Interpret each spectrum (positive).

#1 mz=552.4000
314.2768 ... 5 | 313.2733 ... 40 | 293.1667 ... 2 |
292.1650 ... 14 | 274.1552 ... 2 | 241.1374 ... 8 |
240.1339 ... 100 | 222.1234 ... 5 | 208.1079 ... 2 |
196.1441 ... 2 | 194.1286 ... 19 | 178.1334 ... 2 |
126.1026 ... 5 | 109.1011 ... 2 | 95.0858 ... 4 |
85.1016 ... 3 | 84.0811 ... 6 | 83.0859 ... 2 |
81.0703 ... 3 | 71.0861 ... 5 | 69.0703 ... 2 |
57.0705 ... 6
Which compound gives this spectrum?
By mass alone: 84.0811 C5H10N+, 71.0861 C5H11+, 57.0705 C4H9+. Eluted at 6.4 min.

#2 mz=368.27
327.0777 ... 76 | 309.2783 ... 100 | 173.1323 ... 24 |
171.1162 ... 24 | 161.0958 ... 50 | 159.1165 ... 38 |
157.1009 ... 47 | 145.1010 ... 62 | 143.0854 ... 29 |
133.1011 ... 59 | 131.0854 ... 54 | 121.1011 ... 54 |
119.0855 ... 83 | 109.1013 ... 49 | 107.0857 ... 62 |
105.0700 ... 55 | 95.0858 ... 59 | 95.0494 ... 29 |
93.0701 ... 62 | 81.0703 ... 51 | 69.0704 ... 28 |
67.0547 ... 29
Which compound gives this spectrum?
By mass alone: 173.1323 C13H17+, 159.1165 C12H15+, 157.1009 C12H13+, 145.1010 C11H13+, 143.0854 C11H11+, 133.1011 C10H13+, 131.0854 C10H11+, 121.1011 C9H13+, 119.0855 C9H11+, 109.1013 C8H13+, 107.0857 C8H11+, 105.0700 C8H9+, 95.0858 C7H11+, 95.0494 C6H7O+, 93.0701 C7H9+, 81.0703 C6H9+, 69.0704 C5H9+, 67.0547 C5H7+. Eluted at 6.4 min.

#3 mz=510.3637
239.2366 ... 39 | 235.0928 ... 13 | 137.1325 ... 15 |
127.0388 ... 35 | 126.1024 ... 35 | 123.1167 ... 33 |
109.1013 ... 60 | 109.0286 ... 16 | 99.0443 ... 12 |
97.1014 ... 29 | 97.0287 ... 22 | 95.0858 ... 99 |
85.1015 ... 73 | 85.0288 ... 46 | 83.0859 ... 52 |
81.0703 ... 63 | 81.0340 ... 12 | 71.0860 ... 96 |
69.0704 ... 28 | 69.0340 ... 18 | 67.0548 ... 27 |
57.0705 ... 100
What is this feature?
By mass alone: 137.1325 C10H17+, 127.0388 C6H7O3+, 123.1167 C9H15+, 109.1013 C8H13+, 109.0286 C6H5O2+, 99.0443 C5H7O2+, 97.1014 C7H13+, 97.0287 C5H5O2+, 95.0858 C7H11+, 85.1015 C6H13+, 85.0288 C4H5O2+, 83.0859 C6H11+, 81.0703 C6H9+, 81.0340 C5H5O+, 71.0860 C5H11+, 69.0704 C5H9+, 69.0340 C4H5O+, 67.0548 C5H7+, 57.0705 C4H9+. Eluted at 6.5 min.

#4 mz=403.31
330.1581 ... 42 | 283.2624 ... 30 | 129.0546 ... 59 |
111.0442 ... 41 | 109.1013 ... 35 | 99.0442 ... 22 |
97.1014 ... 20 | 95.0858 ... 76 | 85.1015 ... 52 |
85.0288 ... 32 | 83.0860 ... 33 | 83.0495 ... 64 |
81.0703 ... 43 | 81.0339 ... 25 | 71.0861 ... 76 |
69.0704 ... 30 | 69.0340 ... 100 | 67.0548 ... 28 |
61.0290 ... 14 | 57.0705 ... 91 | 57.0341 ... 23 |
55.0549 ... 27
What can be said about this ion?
By mass alone: 129.0546 C6H9O3+, 111.0442 C6H7O2+, 109.1013 C8H13+, 99.0442 C5H7O2+, 97.1014 C7H13+, 95.0858 C7H11+, 85.1015 C6H13+, 85.0288 C4H5O2+, 83.0860 C6H11+, 83.0495 C5H7O+, 81.0703 C6H9+, 81.0339 C5H5O+, 71.0861 C5H11+, 69.0704 C5H9+, 69.0340 C4H5O+, 67.0548 C5H7+, 61.0290 C2H5O2+, 57.0705 C4H9+, 57.0341 C3H5O+, 55.0549 C4H7+. Eluted at 6.4 min.

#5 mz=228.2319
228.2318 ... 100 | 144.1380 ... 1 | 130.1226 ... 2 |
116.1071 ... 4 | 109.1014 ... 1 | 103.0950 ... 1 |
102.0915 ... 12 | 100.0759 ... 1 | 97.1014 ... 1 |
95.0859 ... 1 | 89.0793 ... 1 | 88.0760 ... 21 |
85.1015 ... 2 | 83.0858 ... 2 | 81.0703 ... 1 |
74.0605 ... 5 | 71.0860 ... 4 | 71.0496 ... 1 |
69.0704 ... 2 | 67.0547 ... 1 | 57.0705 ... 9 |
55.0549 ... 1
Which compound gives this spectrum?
By mass alone: 130.1226 C7H16NO+, 116.1071 C6H14NO+, 102.0915 C5H12NO+, 100.0759 C5H10NO+, 88.0760 C4H10NO+, 85.1015 C6H13+, 83.0858 C6H11+, 74.0605 C3H8NO+, 71.0860 C5H11+, 69.0704 C5H9+, 57.0705 C4H9+. Eluted at 6.3 min.

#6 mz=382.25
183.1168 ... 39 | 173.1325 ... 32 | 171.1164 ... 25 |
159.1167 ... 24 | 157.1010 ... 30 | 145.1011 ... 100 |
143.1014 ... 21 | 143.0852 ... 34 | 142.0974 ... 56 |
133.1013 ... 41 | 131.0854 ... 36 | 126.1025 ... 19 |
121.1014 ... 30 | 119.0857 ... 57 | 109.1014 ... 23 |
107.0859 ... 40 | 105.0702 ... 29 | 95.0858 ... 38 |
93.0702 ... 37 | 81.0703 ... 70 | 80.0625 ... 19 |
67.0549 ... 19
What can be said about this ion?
By mass alone: 173.1325 C13H17+, 171.1164 C13H15+, 159.1167 C12H15+, 157.1010 C12H13+, 145.1011 C11H13+, 143.0852 C11H11+, 142.0974 C6H12N3O+, 133.1013 C10H13+, 131.0854 C10H11+, 121.1014 C9H13+, 119.0857 C9H11+, 109.1014 C8H13+, 107.0859 C8H11+, 105.0702 C8H9+, 95.0858 C7H11+, 93.0702 C7H9+, 81.0703 C6H9+, 67.0549 C5H7+. Eluted at 6.4 min.

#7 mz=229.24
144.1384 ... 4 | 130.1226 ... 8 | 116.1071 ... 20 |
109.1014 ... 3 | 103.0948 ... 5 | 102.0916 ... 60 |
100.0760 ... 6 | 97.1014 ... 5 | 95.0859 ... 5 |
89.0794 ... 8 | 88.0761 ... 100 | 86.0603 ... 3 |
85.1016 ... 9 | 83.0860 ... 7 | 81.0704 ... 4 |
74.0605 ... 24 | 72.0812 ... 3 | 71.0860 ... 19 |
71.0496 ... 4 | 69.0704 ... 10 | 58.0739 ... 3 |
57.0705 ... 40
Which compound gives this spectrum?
No annotation. Eluted at 6.3 min.

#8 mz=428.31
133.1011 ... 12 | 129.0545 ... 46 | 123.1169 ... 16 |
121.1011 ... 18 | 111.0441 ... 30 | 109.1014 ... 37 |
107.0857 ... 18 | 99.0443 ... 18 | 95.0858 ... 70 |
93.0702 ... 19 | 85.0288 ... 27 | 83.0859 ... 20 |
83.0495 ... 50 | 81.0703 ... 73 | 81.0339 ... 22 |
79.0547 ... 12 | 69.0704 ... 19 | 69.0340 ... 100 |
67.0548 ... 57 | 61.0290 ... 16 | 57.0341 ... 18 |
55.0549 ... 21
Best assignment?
Ion formula probably C24H43O6+. The selected precursor is its M+1 isotope peak. Confidence 0.60. Eluted at 6.3 min.

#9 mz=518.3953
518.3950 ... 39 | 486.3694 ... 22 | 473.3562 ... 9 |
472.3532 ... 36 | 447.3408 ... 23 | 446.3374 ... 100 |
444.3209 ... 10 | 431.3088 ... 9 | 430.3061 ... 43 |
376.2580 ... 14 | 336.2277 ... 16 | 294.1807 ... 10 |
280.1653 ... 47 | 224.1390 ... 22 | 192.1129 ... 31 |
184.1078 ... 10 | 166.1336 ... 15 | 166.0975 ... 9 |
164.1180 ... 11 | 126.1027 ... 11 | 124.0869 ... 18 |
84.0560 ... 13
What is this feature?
By mass alone: 166.1336 C9H16N3+, 166.0975 C8H12N3O+, 164.1180 C9H14N3+, 124.0869 C6H10N3+, 84.0560 C3H6N3+. Eluted at 6.3 min.

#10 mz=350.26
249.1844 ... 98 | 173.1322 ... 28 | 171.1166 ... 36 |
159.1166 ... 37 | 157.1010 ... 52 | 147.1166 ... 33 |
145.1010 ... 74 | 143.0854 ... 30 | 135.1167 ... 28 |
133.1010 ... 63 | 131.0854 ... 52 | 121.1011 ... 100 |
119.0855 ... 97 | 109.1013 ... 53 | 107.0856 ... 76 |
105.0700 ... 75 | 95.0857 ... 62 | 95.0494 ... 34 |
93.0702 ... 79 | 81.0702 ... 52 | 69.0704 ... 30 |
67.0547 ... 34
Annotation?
By mass alone: 173.1322 C13H17+, 171.1166 C13H15+, 159.1166 C12H15+, 157.1010 C12H13+, 147.1166 C11H15+, 145.1010 C11H13+, 143.0854 C11H11+, 135.1167 C10H15+, 133.1010 C10H13+, 131.0854 C10H11+, 121.1011 C9H13+, 119.0855 C9H11+, 109.1013 C8H13+, 107.0856 C8H11+, 105.0700 C8H9+, 95.0857 C7H11+, 95.0494 C6H7O+, 93.0702 C7H9+, 81.0702 C6H9+, 69.0704 C5H9+, 67.0547 C5H7+. Eluted at 6.4 min.

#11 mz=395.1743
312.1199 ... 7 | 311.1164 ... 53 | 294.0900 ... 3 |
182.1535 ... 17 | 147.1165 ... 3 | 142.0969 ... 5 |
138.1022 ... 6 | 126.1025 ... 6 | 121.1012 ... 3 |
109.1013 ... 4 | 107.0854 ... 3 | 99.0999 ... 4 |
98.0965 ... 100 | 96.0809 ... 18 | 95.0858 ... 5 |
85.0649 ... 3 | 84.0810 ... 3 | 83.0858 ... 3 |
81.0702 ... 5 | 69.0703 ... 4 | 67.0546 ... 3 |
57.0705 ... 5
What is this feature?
By mass alone: 138.1022 C7H12N3+, 98.0965 C6H12N+, 96.0809 C6H10N+. Eluted at 6.5 min.

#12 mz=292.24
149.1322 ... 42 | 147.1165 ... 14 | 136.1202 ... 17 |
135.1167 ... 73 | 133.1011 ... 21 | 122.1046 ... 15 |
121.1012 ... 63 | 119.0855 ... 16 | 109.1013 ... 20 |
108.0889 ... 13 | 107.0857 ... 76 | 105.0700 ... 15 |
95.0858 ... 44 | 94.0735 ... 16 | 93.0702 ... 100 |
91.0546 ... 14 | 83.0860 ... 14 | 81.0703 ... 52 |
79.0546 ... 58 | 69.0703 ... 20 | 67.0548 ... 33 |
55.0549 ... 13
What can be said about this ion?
By mass alone: 149.1322 C11H17+, 135.1167 C10H15+, 133.1011 C10H13+, 121.1012 C9H13+, 119.0855 C9H11+, 109.1013 C8H13+, 107.0857 C8H11+, 105.0700 C8H9+, 95.0858 C7H11+, 93.0702 C7H9+, 91.0546 C7H7+, 83.0860 C6H11+, 81.0703 C6H9+, 79.0546 C6H7+, 69.0703 C5H9+, 67.0548 C5H7+, 55.0549 C4H7+. Eluted at 6.3 min.

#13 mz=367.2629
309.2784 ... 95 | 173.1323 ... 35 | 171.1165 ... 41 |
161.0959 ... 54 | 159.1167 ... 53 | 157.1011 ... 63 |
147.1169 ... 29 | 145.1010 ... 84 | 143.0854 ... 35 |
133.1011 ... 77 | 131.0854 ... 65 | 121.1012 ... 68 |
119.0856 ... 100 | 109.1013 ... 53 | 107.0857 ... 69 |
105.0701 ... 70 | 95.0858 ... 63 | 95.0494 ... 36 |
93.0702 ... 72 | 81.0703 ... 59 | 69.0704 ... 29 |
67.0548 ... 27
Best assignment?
By mass alone: 173.1323 C13H17+, 171.1165 C13H15+, 159.1167 C12H15+, 157.1011 C12H13+, 147.1169 C11H15+, 145.1010 C11H13+, 143.0854 C11H11+, 133.1011 C10H13+, 131.0854 C10H11+, 121.1012 C9H13+, 119.0856 C9H11+, 109.1013 C8H13+, 107.0857 C8H11+, 105.0701 C8H9+, 95.0858 C7H11+, 95.0494 C6H7O+, 93.0702 C7H9+, 81.0703 C6H9+, 69.0704 C5H9+, 67.0548 C5H7+. Eluted at 6.4 min.

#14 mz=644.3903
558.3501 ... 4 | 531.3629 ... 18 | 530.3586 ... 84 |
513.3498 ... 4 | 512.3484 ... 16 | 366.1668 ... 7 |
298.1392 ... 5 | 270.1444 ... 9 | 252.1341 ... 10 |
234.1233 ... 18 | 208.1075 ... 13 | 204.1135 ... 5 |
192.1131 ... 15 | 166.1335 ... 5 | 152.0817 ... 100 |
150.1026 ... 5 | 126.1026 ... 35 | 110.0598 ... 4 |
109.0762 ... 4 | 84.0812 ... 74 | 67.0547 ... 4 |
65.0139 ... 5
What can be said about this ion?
By mass alone: 152.0817 C7H10N3O+, 84.0812 C5H10N+. Possible markers: 84.0812 (lysine or pipecolate immonium). Eluted at 6.4 min.

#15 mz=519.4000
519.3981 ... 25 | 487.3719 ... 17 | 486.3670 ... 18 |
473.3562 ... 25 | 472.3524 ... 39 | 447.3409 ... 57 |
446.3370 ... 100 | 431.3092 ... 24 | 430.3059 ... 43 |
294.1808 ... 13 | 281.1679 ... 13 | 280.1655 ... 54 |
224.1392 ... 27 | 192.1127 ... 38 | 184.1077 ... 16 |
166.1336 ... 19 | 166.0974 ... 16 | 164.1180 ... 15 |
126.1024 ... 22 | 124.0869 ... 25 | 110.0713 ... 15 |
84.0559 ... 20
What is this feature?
By mass alone: 166.1336 C9H16N3+, 166.0974 C8H12N3O+, 164.1180 C9H14N3+, 124.0869 C6H10N3+, 110.0713 C5H8N3+, 84.0559 C3H6N3+. Eluted at 6.3 min.

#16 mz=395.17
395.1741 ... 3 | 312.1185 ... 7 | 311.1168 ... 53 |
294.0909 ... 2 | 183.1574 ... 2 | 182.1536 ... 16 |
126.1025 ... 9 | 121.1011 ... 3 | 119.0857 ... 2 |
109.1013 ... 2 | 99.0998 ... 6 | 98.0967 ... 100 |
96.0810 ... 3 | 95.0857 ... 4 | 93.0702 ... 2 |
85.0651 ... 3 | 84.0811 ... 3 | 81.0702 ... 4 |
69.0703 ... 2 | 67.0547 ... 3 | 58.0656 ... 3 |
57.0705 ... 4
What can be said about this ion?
By mass alone: 98.0967 C6H12N+. Eluted at 6.4 min.

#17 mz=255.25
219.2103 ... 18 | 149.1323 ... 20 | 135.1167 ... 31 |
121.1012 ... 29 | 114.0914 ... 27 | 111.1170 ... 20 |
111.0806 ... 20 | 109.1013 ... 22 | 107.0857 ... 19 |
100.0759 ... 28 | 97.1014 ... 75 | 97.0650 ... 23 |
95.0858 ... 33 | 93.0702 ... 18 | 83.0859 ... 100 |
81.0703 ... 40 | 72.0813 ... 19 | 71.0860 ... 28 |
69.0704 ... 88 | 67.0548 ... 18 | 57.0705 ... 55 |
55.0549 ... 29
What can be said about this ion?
By mass alone: 55.0549 C4H7+. Eluted at 6.5 min.

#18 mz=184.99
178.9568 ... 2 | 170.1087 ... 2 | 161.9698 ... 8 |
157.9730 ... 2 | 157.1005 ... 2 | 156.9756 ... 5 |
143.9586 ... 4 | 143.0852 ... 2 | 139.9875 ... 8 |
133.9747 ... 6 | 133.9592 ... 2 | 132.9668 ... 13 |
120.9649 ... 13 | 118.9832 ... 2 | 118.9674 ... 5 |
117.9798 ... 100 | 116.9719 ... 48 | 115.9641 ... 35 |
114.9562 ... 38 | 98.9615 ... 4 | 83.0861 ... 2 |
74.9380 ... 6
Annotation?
Reads as inorganic or metal-containing ion. Confidence 0.80. Eluted at 6.3 min.

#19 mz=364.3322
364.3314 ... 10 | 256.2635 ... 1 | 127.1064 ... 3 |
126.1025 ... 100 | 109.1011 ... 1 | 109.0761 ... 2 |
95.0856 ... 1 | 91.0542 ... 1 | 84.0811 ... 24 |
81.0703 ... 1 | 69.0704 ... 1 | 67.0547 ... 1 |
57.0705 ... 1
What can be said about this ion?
By mass alone: 84.0811 C5H10N+. Possible markers: 84.0811 (lysine or pipecolate immonium). Eluted at 6.5 min.

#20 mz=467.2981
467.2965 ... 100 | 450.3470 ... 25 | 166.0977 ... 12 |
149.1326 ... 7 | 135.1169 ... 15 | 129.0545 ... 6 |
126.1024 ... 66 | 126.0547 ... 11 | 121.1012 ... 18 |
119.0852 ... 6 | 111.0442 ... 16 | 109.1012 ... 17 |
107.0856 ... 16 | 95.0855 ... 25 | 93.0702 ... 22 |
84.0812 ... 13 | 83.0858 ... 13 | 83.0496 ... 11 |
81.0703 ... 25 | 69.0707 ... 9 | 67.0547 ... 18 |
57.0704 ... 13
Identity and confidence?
By mass alone: 166.0977 C8H12N3O+, 149.1326 C11H17+, 135.1169 C10H15+, 129.0545 C6H9O3+, 121.1012 C9H13+, 119.0852 C9H11+, 111.0442 C6H7O2+, 109.1012 C8H13+, 107.0856 C8H11+, 95.0855 C7H11+, 93.0702 C7H9+, 84.0812 C5H10N+, 83.0858 C6H11+, 83.0496 C5H7O+, 81.0703 C6H9+, 67.0547 C5H7+, 57.0704 C4H9+. Possible markers: 84.0812 (lysine or pipecolate immonium). Eluted at 6.3 min.

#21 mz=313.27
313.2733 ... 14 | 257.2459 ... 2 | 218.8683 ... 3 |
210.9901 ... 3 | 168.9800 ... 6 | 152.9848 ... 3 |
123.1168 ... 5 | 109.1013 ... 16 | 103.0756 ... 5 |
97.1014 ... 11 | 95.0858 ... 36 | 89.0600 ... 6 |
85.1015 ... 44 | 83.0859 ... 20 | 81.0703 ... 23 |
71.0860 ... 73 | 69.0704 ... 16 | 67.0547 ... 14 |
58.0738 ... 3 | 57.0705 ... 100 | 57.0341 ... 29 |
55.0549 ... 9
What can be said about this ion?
By mass alone: 109.1013 C8H13+, 103.0756 C5H11O2+, 97.1014 C7H13+, 95.0858 C7H11+, 89.0600 C4H9O2+, 85.1015 C6H13+, 83.0859 C6H11+, 81.0703 C6H9+, 71.0860 C5H11+, 69.0704 C5H9+, 67.0547 C5H7+, 57.0705 C4H9+, 57.0341 C3H5O+, 55.0549 C4H7+. Eluted at 6.5 min.

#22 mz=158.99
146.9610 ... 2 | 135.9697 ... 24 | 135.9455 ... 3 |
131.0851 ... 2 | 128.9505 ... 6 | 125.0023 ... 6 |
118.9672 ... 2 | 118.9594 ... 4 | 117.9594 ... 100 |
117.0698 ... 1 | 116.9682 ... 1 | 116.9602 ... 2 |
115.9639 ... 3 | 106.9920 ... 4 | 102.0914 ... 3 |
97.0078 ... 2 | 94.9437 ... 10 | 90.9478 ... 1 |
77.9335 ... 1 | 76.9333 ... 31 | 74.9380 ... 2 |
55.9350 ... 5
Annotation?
Reads as inorganic or metal-containing ion. Confidence 0.80. Eluted at 6.5 min.

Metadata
Species: Euphorbiaceae
Instrument: Q-Exactive Plus
Study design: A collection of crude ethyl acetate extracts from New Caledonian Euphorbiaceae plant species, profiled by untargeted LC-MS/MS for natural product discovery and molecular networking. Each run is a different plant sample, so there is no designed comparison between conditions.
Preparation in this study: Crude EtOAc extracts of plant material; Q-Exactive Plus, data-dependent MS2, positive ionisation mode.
Method: Q-Exactive Plus, ddMS2, positive mode
Setting: New Caledonia
Material: plant crude extract
Extract: ethyl acetate
Data set: New Caledonian Euphorbiaceae part1
